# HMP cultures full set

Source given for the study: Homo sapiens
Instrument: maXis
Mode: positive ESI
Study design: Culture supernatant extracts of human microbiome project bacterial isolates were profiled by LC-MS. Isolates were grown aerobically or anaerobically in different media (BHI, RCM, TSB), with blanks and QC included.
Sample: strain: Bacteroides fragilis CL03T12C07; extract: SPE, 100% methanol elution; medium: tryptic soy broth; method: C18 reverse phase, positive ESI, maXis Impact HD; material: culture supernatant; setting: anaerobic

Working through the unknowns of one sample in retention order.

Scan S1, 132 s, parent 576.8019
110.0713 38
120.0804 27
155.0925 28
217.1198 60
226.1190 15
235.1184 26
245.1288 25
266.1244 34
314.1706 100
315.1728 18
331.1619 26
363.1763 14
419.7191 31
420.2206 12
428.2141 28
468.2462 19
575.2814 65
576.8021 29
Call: Small ions: 120.0804 C8H10N+. Commonly read as 120.0804 (phenylalanine immonium), though other structures fit. No formula scored well. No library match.

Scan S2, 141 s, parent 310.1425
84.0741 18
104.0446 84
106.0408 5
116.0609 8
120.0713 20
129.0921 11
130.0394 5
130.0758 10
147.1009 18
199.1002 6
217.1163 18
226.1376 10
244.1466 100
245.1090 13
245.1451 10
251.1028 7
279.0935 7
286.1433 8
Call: Small ions: 129.0921 C7H13O2+. Formula candidates: C11H24N3O5S+ 0.08. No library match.

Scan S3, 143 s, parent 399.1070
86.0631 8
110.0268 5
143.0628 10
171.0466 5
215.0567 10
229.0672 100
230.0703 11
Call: No formula scored well. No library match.

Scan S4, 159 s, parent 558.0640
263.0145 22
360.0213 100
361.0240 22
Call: No formula scored well. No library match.

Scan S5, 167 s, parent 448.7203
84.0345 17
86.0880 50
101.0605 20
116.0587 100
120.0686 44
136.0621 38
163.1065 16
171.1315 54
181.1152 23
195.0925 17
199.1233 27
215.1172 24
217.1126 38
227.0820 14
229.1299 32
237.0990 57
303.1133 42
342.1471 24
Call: Small ions: 163.1065 C6H15N2O3+, 101.0605 C5H9O2+. No formula scored well. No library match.

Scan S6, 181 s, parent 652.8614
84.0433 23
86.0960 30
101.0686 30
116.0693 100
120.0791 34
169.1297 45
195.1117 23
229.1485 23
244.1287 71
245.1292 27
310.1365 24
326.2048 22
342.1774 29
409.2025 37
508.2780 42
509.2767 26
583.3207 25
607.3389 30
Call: Small ions: 116.0693 C5H10NO2+, 86.0960 C5H12N+. Commonly read as 86.0960 (leucine or isoleucine immonium), though other structures fit. No formula scored well. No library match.
